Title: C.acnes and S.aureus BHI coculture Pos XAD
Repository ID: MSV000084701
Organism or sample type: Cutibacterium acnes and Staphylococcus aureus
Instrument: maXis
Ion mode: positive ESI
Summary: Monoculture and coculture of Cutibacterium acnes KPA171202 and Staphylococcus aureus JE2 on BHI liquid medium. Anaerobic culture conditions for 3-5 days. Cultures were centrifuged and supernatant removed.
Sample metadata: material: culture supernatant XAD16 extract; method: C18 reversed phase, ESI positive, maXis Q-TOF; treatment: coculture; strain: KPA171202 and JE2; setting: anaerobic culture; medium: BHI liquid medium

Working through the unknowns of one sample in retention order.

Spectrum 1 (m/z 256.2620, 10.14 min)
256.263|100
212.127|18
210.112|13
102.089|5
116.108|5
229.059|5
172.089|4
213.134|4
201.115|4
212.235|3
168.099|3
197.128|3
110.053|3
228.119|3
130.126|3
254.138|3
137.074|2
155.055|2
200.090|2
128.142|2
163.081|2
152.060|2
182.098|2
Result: Composition C16H34NO+; not identified further. This scan alone may not settle the call.

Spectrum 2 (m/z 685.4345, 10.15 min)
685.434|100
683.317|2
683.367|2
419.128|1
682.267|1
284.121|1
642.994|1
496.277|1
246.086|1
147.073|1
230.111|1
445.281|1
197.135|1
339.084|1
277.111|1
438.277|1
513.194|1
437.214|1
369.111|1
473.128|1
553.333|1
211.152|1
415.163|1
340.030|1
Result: Composition C42H63NaO4P+; not identified further. Another ion of the same compound would help confirm this.

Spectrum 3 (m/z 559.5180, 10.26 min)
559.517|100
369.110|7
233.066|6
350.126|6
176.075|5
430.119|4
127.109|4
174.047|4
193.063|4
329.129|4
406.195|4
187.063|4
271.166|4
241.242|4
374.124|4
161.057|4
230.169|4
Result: Composition C34H68N2NaO2+; not identified further. Another ion of the same compound would help confirm this.

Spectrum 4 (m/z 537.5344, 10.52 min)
282.277|100 "C18H36NO+"
283.281|22
281.293|15 "C18H37N2+"
299.304|13 "C18H39N2O+"
300.309|3
284.283|2
254.243|2
256.262|1
283.235|1
Result: [M+H]+ of C34H68N2O2; a weak lead is N-[2-(hexadecanoylamino)ethyl]hexadecanamide, CCCCCCCCCCCCCCCC(=O)NCCNC(=O)CCCCCCCCCCCCCCC or something close to it. (p = 0.68).
Ranked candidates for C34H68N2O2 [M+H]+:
N-[2-(hexadecanoylamino)ethyl]hexadecanamide, CCCCCCCCCCCCCCCC(=O)NCCNC(=O)CCCCCCCCCCCCCCC 0.68
not listed 0.32

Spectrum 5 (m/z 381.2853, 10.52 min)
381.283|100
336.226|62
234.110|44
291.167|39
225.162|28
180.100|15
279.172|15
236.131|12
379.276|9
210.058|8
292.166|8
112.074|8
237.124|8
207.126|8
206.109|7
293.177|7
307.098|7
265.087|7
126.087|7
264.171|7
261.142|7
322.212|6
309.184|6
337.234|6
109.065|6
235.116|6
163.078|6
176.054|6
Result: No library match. No confident formula. Precursor loses C2H7N to 336.226, C3H9N to 322.212. By mass alone: 109.065 C7H9O+.

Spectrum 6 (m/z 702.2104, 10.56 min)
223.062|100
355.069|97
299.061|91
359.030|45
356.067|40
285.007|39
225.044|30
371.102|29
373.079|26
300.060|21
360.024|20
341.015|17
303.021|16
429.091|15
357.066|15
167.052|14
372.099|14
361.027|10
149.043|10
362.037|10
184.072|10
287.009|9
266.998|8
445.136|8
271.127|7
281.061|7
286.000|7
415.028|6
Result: Likely siloxane background ion. (p = 0.95)

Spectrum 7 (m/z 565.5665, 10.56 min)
282.279|100 "C18H36NO+"
310.309|75 "C20H40NO+"
283.278|32
311.301|25
281.298|18
312.317|17
299.308|16
309.332|14
327.342|10
284.291|10
565.568|7 "C36H73N2O2+ (precursor)"
279.137|7
211.033|7
328.345|6
183.103|6
299.153|6
267.098|6
360.184|6
505.231|5
209.081|5
409.113|5
184.078|5
268.304|5
261.062|5
109.104|5
150.048|5
210.068|5
131.006|4
Result: Ion formula probably C36H73N2O2+. (p = 0.58).
Ranked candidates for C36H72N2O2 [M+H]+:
N-[2-(hexadecanoylamino)ethyl]octadecanamide, CCCCCCCCCCCCCCCCCC(=O)NCCNC(=O)CCCCCCCCCCCCCCC 0.20
N-[4-(hexadecanoylamino)butyl]hexadecanamide, CCCCCCCCCCCCCCCC(=O)NCCCCNC(=O)CCCCCCCCCCCCCCC 0.07
not listed 0.73

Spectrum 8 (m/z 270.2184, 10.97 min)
225.160|100 "C12H21N2O2+"
226.143|56
140.106|28 "C8H14NO+"
224.121|24
168.098|22
207.149|22 "C12H19N2O+"
138.091|14 "C8H12NO+"
227.153|14
167.117|13 "C9H15N2O+"
254.248|10
98.056|9
123.110|9
212.124|8
169.086|7
111.080|7 "C7H11O+"
95.086|7 "C7H11+"
196.130|7
226.248|6
127.089|6
226.094|6
144.958|6
208.119|5
Result: C14H28N3O2+; most likely C14H27N3O2 as [M+H]+. No structure assigned. This scan alone may not settle the call. (p = 0.87)
